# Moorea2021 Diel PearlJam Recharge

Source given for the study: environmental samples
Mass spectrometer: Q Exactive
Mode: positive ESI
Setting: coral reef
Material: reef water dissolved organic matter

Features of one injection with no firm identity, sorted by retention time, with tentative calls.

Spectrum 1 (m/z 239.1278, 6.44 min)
main peaks (> 20 %) | 125.096 [C8H13O+ (loss of C5H6O3)] 137.096 [C9H13O+ (loss of C4H6O3)] 159.117 [C12H15+ (loss of CH4O4)] 161.133 [C12H17+ (loss of CH2O4)] 163.075 [C10H11O2+ (loss of C3H8O2)] 179.107 [C11H15O2+ (loss of C2H4O2)] 203.143 221.119 221.154 239.128 [C13H19O4+ (precursor)]
other peaks (≤ 20 %) | 85.029 [C4H5O2+ (loss of C9H14O2)] 93.070 [C7H9+ (loss of C6H10O4)] 95.086 [C7H11+ (loss of C6H8O4)] 97.065 [C6H9O+ (loss of C7H10O3)] 105.034 [C7H5O+ (loss of C6H14O3)] 105.070 [C8H9+ (loss of C5H10O4)] 107.086 [C8H11+ (loss of C5H8O4)] 111.080 [C7H11O+ (loss of C6H8O3)] 119.086 [C9H11+ (loss of C4H8O4)] 121.101 [C9H13+ (loss of C4H6O4)] 126.092 133.101 [C10H13+ (loss of C3H6O4)] 139.075 [C8H11O2+ (loss of C5H8O2)] 145.101 [C11H13+ (loss of C2H6O4)] 161.096 [C11H13O+ (loss of C2H6O3)] 163.112 [C11H15O+ (loss of C2H4O3)] 179.143 185.133
Assignment: Likely formula C13H18O4 ([M+H]+, ion C13H19O4+). Estimated probability 0.85.

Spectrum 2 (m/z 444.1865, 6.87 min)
main peaks (> 20 %) | 193.050 [C10H9O4+] 281.102 [C14H17O6+ (loss of C6H13NO4)] 409.148
other peaks (≤ 20 %) | 111.044 [C6H7O2+] 149.023 [C8H5O3+] 155.070 [C8H11O3+] 173.081 [C8H13O4+] 217.107 [C10H17O5+] 237.075 [C12H13O5+] 365.125
Assignment: Likely formula C20H26O10 ([M+NH4]+, ion C20H30NO10+). Estimated probability 0.89.

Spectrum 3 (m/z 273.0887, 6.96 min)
main peaks (> 20 %) | 99.081 [C6H11O+ (loss of C6H7O4P)] 160.076 175.016 [C6H8O4P+ (loss of C6H10O)] 187.016 [C7H8O4P+ (loss of C5H10O)] 215.047 [C9H12O4P+ (loss of C3H6O)]
other peaks (≤ 20 %) | 95.049 [C6H7O+ (loss of C6H11O4P)] 98.984 [H4O4P+ (loss of C12H14O)] 107.086 [C8H11+ (loss of C4H7O5P)] 117.070 [C9H9+ (loss of C3H9O5P)] 126.091 153.091 [C9H13O2+ (loss of C3H5O3P)] 167.106 [C10H15O2+ (loss of C2H3O3P)] 205.027 [C7H10O5P+ (loss of C5H8)] 273.086 [C12H18O5P+ (precursor)]
Assignment: Ion formula probably C12H18O5P+. Estimated probability 0.78.

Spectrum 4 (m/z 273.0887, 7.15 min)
main peaks (> 20 %) | 99.080 [C6H11O+ (loss of C6H7O4P)] 175.016 [C6H8O4P+ (loss of C6H10O)] 187.015 [C7H8O4P+ (loss of C5H10O)] 215.047 [C9H12O4P+ (loss of C3H6O)]
other peaks (≤ 20 %) | 98.984 [H4O4P+ (loss of C12H14O)] 117.070 [C9H9+ (loss of C3H9O5P)] 205.026 [C7H10O5P+ (loss of C5H8)] 273.089 [C12H18O5P+ (precursor)]
Assignment: Ion formula probably C12H18O5P+. Estimated probability 0.78.

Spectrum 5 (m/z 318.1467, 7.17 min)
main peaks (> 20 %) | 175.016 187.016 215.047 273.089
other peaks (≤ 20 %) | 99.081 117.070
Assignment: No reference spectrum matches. Candidate ion formulas, none certain: C14H25NO5P+ (89% of fragment height). The first would be C14H24NO5P as [M+H]+. If C14H25NO5P+: main product ions: 273.089 C12H18O5P+, 215.047 C9H12O4P+, 187.016 C7H8O4P+, 175.016 C6H8O4P+, 117.070 C9H9+, 99.081 C6H11O+. Neutral losses: C2H7N to 273.089.

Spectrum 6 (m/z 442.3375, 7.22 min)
main peaks (> 20 %) | 89.060 [C4H9O2+] 99.044 [C5H7O2+] 117.091 [C6H13O2+] 133.086 [C6H13O3+] 175.133 [C9H19O3+]
other peaks (≤ 20 %) | 81.070 [C6H9+] 87.044 [C4H7O2+] 99.080 [C6H11O+] 115.076 [C6H11O2+] 177.113 [C8H17O4+] 233.175 [C12H25O4+] 425.310 [C21H45O8+ (loss of NH3)]
Assignment: Tentatively PPG (7), CC(O)COC(C)COC(C)COC(C)COC(C)COC(C)COC(C)CO or a related isomer (C21H44O8, [M+NH4]+). Estimated probability 0.56.

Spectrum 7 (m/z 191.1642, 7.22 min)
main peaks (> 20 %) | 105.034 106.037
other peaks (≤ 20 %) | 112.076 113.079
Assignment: Composition C10H23O3+; not identified further. A better scan would help confirm this.

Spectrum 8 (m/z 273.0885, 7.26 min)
main peaks (> 20 %) | 175.016 [C6H8O4P+ (loss of C6H10O)] 187.016 [C7H8O4P+ (loss of C5H10O)] 215.047 [C9H12O4P+ (loss of C3H6O)]
other peaks (≤ 20 %) | 98.984 [H4O4P+ (loss of C12H14O)] 115.054 [C9H7+ (loss of C3H11O5P)] 117.070 [C9H9+ (loss of C3H9O5P)] 205.026 [C7H10O5P+ (loss of C5H8)]
Assignment: Ion formula probably C12H18O5P+. Estimated probability 0.78.

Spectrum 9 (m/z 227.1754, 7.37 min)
main peaks (> 20 %) | 100.112 [C6H14N+ (loss of C6H9NO2)] 121.101 [C9H13+ (loss of C3H10N2O2)] 209.168 227.176 [C12H23N2O2+ (precursor)]
other peaks (≤ 20 %) | 83.086 [C6H11+ (loss of C6H12N2O2)] 90.977 93.070 [C7H9+ (loss of C5H14N2O2)] 107.086 [C8H11+ (loss of C4H12N2O2)] 109.065 [C7H9O+ (loss of C5H14N2O)] 123.081 [C8H11O+ (loss of C4H12N2O)] 149.096 [C10H13O+ (loss of C2H10N2O)] 169.086
Assignment: Composition C12H23N2O2+; not identified further. A better scan would help confirm this. Estimated probability 0.93.

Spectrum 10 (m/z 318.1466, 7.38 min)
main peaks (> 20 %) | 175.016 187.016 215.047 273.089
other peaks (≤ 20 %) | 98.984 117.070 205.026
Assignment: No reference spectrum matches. Candidate ion formulas, none certain: C14H25NO5P+ (93% of fragment height). The first would be C14H24NO5P as [M+H]+. If C14H25NO5P+: fragments: 273.089 C12H18O5P+, 215.047 C9H12O4P+, 205.026 C7H10O5P+, 187.016 C7H8O4P+, 175.016 C6H8O4P+, 117.070 C9H9+, 98.984 H4O4P+. Neutral losses: C2H7N to 273.089.

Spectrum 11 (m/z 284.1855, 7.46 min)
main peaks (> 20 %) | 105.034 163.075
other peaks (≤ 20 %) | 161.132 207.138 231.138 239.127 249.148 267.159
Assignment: Likely formula C15H22O4 ([M+NH4]+, ion C15H26NO4+). Much of the strong signal is not assigned to this ion.

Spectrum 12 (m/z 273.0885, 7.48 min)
main peaks (> 20 %) | 175.015 [C6H8O4P+ (loss of C6H10O)] 187.015 [C7H8O4P+ (loss of C5H10O)] 215.047 [C9H12O4P+ (loss of C3H6O)]
other peaks (≤ 20 %) | 98.984 [H4O4P+ (loss of C12H14O)] 115.054 [C9H7+ (loss of C3H11O5P)] 117.070 [C9H9+ (loss of C3H9O5P)] 205.026 [C7H10O5P+ (loss of C5H8)] 273.089 [C12H18O5P+ (precursor)]
Assignment: Ion formula probably C12H18O5P+. Estimated probability 0.78.

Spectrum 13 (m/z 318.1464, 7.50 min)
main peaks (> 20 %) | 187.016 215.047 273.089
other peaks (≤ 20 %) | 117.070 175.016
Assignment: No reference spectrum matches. Candidate ion formulas, none certain: C14H25NO5P+ (97% of fragment height); C19H21NNaO2+ (97% of fragment height). The first would be C14H24NO5P as [M+H]+. If C14H25NO5P+: fragments: 273.089 C12H18O5P+, 215.047 C9H12O4P+, 187.016 C7H8O4P+, 175.016 C6H8O4P+, 117.070 C9H9+. Neutral losses: C2H7N to 273.089.

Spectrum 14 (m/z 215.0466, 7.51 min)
main peaks (> 20 %) | 93.070 [C7H9+ (loss of C2H3O4P)] 107.086 [C8H11+ (loss of CHO4P)] 123.117 133.101 175.016 [C6H8O4P+ (loss of C3H4)] 187.016 [C7H8O4P+ (loss of C2H4)] 198.050 198.148 215.047 [C9H12O4P+ (precursor)]
other peaks (≤ 20 %) | 81.070 [C6H9+ (loss of C3H3O4P)] 91.054 [C7H7+ (loss of C2H5O4P)] 95.049 [C6H7O+ (loss of C3H5O3P)] 95.086 [C7H11+ (loss of C2HO4P)] 98.984 [H4O4P+ (loss of C9H8)] 107.049 [C7H7O+ (loss of C2H5O3P)] 109.101 115.054 [C9H7+ (loss of H5O4P)] 117.070 [C9H9+ (loss of H3PO4)] 119.086 [C9H11+ (loss of HO4P)] 122.068 125.096 151.112 169.101 170.154 173.079 173.095 201.074 205.026
Assignment: Likely formula C9H11O4P ([M+H]+, ion C9H12O4P+). Estimated probability 0.88.

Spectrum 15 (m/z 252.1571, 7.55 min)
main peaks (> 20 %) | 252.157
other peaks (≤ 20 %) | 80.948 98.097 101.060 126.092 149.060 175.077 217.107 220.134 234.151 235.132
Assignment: Composition C12H23NNaO3+; not identified further. This ion alone may not settle the call.

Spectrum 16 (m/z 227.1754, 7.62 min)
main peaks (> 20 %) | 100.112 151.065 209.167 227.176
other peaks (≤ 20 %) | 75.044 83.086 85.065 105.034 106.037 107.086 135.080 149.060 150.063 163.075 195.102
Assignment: Ion formula probably C12H23N2O2+.

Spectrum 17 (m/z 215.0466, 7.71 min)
main peaks (> 20 %) | 175.016 [C6H8O4P+ (loss of C3H4)] 187.015 [C7H8O4P+ (loss of C2H4)] 215.047 [C9H12O4P+ (precursor)]
other peaks (≤ 20 %) | 91.054 [C7H7+ (loss of C2H5O4P)] 95.049 [C6H7O+ (loss of C3H5O3P)] 95.085 [C7H11+ (loss of C2HO4P)] 98.984 [H4O4P+ (loss of C9H8)] 107.049 [C7H7O+ (loss of C2H5O3P)] 107.085 [C8H11+ (loss of CHO4P)] 109.101 111.044 115.054 [C9H7+ (loss of H5O4P)] 117.070 [C9H9+ (loss of H3PO4)] 125.096 170.154 173.096 197.036 [C9H10O3P+ (loss of H2O)] 197.097 198.149 205.026
Assignment: Likely formula C9H11O4P ([M+H]+, ion C9H12O4P+). Estimated probability 0.89.

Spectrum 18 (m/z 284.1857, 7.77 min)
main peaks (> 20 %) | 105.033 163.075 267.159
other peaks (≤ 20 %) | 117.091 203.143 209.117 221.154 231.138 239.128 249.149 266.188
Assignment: Likely formula C15H22O4 ([M+NH4]+, ion C15H26NO4+). Much of the strong signal is not assigned to this ion.

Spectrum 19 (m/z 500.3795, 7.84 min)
main peaks (> 20 %) | 117.091 [C6H13O2+] 175.133 [C9H19O3+]
other peaks (≤ 20 %) | 99.081 [C6H11O+] 101.096 [C6H13O+] 115.076 [C6H11O2+] 233.175 [C12H25O4+] 291.216 483.353 [C24H51O9+ (loss of NH3)]
Assignment: [M+NH4]+ of C24H50O9, probably PPG (8), CC(O)COC(C)COC(C)COC(C)COC(C)COC(C)COC(C)COC(C)CO. Class: Organooxygen compounds. Estimated probability 0.77.
Possible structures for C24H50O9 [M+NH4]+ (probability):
- PPG (8), CC(O)COC(C)COC(C)COC(C)COC(C)COC(C)COC(C)COC(C)CO (0.77)
- OCCCOCCCOCCCOCCCOCCCOCCCOCCCOCCCO (0.05)
- CC(O)COC(C)COC(C)COC(C)COCC(C)OCC(C)OCC(C)OCC(C)O (0.04)
- none of these (0.14)
